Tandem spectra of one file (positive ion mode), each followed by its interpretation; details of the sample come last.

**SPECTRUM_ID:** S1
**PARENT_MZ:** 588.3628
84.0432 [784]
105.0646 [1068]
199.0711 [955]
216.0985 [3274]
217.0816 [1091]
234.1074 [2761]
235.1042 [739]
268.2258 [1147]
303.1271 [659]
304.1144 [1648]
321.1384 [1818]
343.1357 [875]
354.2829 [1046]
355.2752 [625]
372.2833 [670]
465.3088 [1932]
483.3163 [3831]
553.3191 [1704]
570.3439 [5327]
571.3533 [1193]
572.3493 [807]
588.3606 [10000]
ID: C27H50N5O9+; most likely C27H49N5O9 as [M+H]+. No structure assigned. Confidence 0.76. RT = 204 s.
Candidates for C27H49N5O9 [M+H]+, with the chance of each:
  CCCCCCCCCCCCCC(=O)NCC(=O)NC(CO)C(=O)NC(CCC(N)=O)C(=O)NC(CO)C(=O)O (in silico): 0.10
  something else: 0.90
Peaks:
  84.0432: C4H6NO+
  105.0646: C3H9N2O2+
  199.0711: C8H11N2O4+
  217.0816: C8H13N2O5+
  234.1074: C8H16N3O5+
  268.2258: C16H30NO2+
  303.1271: C11H19N4O6+
  354.2829: C18H36N5O2+
  372.2833: C19H38N3O4+
  483.3163: C24H43N4O6+
  553.3191: C27H45N4O8+ (loss of H2O + NH3)
  570.3439: C27H48N5O8+ (loss of H2O)
  571.3533: C27H49N5O8+•
  588.3606: precursor

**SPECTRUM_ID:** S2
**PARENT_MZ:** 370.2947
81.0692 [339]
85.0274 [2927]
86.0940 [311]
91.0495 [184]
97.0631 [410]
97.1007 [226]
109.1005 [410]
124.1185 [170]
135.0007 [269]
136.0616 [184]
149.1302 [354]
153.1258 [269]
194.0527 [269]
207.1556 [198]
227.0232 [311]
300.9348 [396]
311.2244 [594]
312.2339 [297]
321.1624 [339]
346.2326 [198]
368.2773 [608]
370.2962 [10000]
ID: By mass alone: 109.1005 C8H13+, 97.1007 C7H13+, 85.0274 C4H5O2+, 81.0692 C6H9+. Tentative formulas, best first: C21H40NO4+, score 0.23. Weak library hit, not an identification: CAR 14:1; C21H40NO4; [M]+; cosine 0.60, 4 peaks. RT = 208 s

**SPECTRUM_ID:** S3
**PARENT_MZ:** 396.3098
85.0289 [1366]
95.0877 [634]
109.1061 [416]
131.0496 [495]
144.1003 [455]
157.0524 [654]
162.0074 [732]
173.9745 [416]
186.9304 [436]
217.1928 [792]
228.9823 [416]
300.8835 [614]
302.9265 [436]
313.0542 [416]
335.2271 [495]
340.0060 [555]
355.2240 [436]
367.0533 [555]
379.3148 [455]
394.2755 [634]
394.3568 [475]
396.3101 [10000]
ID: Tentative composition C23H42NO4+. RT = 234 s

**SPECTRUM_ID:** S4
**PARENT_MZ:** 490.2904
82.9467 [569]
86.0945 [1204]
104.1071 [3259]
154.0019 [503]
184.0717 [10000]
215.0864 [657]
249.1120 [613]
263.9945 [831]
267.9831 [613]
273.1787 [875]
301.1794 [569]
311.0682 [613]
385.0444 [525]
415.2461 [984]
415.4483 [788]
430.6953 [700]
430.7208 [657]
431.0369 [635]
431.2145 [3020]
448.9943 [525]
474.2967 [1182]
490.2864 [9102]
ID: Tentative composition C22H46NNaO7P+. Confidence 0.88. RT = 217 s.
Peaks:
  104.1071: C5H14NO+
  249.1120: C14H17O4+
  301.1794: C19H25O3+
  431.2145: C19H37NaO7P+ (loss of C3H9N)
  490.2864: precursor

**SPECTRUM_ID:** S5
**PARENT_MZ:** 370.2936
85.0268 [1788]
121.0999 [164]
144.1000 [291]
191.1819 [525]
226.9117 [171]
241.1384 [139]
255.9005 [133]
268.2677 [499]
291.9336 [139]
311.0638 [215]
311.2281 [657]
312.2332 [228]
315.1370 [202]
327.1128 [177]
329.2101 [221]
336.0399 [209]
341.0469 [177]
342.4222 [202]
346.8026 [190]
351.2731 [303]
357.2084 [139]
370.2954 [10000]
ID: Ion formula C21H40NO4+; adduct and structure open. RT = 212 s

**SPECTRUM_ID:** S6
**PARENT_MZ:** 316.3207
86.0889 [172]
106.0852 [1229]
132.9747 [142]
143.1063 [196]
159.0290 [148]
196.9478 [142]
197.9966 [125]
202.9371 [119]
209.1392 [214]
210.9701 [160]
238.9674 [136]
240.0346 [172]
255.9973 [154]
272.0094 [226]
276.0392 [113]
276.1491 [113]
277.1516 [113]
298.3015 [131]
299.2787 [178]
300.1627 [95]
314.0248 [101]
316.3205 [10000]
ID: Tentative composition C19H42NO2+. RT = 227 s

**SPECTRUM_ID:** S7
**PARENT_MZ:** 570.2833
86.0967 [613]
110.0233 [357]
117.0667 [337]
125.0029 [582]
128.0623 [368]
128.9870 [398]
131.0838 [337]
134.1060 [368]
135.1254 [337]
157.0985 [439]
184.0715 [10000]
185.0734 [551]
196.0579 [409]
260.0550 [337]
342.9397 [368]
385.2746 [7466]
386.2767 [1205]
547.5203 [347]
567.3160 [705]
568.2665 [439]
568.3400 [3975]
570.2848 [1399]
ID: Tentative composition C28H45NO9P+. This scan alone may not settle the call. RT = 238 s

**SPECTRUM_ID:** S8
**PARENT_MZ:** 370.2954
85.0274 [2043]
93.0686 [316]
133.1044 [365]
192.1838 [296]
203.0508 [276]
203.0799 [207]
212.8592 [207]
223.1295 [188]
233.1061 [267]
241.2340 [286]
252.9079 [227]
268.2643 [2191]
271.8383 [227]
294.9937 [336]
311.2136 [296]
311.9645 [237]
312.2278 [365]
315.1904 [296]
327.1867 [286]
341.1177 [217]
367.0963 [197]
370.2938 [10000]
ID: Tentative composition C21H40NO4+. RT = 209 s

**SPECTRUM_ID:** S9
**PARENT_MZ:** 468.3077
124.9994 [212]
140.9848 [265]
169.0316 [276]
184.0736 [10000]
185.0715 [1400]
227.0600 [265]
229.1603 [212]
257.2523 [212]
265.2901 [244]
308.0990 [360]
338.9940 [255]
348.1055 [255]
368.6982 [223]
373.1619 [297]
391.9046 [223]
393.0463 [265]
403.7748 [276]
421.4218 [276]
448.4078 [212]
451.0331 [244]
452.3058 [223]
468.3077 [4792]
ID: Tentative composition C22H47NO7P+. This scan alone may not settle the call. Confidence 0.89. RT = 210 s.
Peaks:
  184.0736: C12H10NO+
  468.3077: precursor

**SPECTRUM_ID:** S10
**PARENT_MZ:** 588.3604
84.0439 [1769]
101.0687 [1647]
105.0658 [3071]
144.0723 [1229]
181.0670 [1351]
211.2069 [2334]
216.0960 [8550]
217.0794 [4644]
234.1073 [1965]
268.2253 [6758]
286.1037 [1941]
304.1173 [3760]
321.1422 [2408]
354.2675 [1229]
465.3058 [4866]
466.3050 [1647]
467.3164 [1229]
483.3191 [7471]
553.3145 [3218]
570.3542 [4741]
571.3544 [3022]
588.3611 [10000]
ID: C27H50N5O9+; most likely C27H49N5O9 as [M+H]+. No structure assigned. Confidence 0.77. RT = 203 s.
Candidates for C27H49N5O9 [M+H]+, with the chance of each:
  CCCCCCCCCCCCCC(=O)NCC(=O)NC(CO)C(=O)NC(CCC(N)=O)C(=O)NC(CO)C(=O)O (in silico): 0.10
  something else: 0.90
Peaks:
  84.0439: C4H6NO+
  105.0658: C3H9N2O2+
  216.0960: C8H14N3O4+
  217.0794: C6H11N5O4+•
  234.1073: C8H16N3O5+
  268.2253: C16H30NO2+
  321.1422: C16H21N2O5+
  354.2675: C14H36N5O5+
  467.3164: C23H47O9+
  571.3544: C27H49N5O8+•
  588.3611: precursor

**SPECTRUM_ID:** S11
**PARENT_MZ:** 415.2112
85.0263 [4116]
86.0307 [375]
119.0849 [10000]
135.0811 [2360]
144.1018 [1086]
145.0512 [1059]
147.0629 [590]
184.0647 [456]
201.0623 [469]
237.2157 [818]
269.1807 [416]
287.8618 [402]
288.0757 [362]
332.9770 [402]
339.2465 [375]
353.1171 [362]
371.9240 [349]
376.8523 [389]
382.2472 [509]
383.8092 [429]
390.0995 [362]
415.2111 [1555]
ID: Tentative composition C24H31O6+. Confidence 0.57. RT = 229 s.
Candidates, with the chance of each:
  CCc1ccc(C2OC3COC(c4ccc(CC)cc4)OC3C(C(O)CO)O2)cc1 as [M+H]+: 0.14
  Dimethyldibenzylidene sorbitol, Cc1ccc(C2OC3COC(c4ccc(C)c(C)c4)OC3C(C(O)CO)O2)cc1C as [M+H]+: 0.08
  Cc1ccc(C2OC3COC(c4ccc(C)cc4C)OC3C(C(O)CO)O2)c(C)c1 as [M+H]+: 0.04
  Schizandrin, COc1cc2c(c(OC)c1OC)-c1c(cc(OC)c(OC)c1OC)CC(C)(O)C(C)C2 as [M+H-H2O]+: 0.04
  something else: 0.70
Peaks:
  119.0849: C9H11+
  415.2111: precursor

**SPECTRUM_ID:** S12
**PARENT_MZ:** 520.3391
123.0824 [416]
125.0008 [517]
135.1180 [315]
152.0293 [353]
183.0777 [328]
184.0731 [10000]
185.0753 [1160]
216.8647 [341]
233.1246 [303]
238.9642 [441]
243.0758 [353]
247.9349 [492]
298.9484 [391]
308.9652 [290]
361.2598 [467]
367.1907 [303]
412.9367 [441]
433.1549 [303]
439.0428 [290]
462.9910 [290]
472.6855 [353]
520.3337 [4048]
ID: Tentatively the lipid LPC 18:2 (C26H50NO7P, [M+H]+). Confidence 0.58. RT = 237 s.
Peaks:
  184.0731: C5H15NO4P+
  520.3337: precursor

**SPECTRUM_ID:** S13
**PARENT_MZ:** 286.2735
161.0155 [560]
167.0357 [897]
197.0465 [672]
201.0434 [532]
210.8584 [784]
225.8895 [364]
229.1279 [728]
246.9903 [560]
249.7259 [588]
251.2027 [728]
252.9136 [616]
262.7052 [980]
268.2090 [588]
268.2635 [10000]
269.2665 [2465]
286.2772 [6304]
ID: Tentative formulas, best first: C17H36NO2+, score 0.55. Top candidate: [M+H]+ of C17H35NO2. RT = 203 s

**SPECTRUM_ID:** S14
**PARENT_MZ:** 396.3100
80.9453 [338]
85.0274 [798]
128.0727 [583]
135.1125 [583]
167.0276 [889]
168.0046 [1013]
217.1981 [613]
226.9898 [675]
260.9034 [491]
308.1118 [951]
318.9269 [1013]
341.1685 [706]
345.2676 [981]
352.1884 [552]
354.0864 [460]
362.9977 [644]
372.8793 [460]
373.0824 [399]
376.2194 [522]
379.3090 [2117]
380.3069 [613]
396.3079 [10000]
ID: Tentative composition C23H42NO4+. This scan alone may not settle the call. RT = 225 s

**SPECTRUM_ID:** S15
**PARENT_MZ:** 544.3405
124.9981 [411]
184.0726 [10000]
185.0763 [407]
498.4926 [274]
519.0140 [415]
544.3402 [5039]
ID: Tentatively the lipid LPC 20:4 (C28H50NO7P, [M+H]+). This scan alone may not settle the call. Confidence 0.52. RT = 238 s.
Peaks:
  184.0726: C5H15NO4P+
  544.3402: precursor

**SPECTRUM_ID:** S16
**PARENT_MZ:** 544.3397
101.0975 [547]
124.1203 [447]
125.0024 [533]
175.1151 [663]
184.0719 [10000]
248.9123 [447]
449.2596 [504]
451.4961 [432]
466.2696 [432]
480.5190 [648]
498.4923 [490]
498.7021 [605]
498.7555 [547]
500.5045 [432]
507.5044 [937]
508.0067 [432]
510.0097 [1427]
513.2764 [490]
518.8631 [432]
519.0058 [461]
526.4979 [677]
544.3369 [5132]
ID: Tentatively the lipid LPC 20:4 (C28H50NO7P, [M+H]+). Confidence 0.54. RT = 240 s.
Peaks:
  184.0719: C5H15NO4P+
  466.2696: C25H41NO5P+ (loss of C3H10O2)
  544.3369: precursor

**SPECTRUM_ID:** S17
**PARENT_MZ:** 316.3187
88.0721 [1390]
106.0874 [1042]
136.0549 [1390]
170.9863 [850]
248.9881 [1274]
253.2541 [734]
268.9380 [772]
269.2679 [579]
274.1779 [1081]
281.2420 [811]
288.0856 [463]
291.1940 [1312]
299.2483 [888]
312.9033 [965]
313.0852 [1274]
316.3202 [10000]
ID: Tentative composition C19H42NO2+. This scan alone may not settle the call. RT = 221 s

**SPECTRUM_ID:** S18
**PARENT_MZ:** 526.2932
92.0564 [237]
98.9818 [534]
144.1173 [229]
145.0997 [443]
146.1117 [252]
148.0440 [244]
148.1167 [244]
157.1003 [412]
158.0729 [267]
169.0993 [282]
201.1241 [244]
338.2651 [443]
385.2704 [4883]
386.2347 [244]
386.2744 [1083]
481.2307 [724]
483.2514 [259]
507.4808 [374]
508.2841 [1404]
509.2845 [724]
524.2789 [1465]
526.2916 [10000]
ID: Ion formula C27H45NO7P+; adduct and structure open. This scan alone may not settle the call. RT = 241 s

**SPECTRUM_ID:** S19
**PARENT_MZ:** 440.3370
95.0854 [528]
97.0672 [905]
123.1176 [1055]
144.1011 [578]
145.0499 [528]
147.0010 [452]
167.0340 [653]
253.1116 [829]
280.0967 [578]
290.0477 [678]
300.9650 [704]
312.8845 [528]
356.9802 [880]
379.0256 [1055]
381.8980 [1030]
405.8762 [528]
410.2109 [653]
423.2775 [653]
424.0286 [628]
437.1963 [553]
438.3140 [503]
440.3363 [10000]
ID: Tentative composition C25H46NO5+. RT = 219 s

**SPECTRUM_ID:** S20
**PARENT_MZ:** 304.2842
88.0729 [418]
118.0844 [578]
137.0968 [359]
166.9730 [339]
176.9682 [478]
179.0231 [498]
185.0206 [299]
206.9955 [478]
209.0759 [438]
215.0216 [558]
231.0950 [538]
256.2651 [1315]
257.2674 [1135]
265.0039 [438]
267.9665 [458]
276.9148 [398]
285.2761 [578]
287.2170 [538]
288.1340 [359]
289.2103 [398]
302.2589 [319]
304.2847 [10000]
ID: Tentative composition C17H38NO3+. This scan alone may not settle the call. RT = 199 s

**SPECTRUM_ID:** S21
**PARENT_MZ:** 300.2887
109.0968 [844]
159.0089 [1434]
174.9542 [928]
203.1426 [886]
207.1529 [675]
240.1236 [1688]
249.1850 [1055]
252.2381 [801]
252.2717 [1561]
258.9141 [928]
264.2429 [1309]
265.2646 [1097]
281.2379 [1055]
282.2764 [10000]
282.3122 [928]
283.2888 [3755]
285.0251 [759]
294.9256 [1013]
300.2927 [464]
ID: C18H38NO2+; most likely C18H37NO2 as [M+H]+. No structure assigned. RT = 230 s

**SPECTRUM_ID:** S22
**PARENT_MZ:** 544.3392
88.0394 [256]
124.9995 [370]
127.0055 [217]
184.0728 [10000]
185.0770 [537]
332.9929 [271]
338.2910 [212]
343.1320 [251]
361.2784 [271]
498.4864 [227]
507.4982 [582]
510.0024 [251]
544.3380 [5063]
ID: Tentatively the lipid LPC 20:4 (C28H50NO7P, [M+H]+). This scan alone may not settle the call. Confidence 0.53. RT = 239 s.
Peaks:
  184.0728: C5H15NO4P+
  544.3380: precursor

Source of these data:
Organism: Mus musculus
Instrument: Bruker impact HD (Q-TOF)
Time: embryonic day 15.5
Data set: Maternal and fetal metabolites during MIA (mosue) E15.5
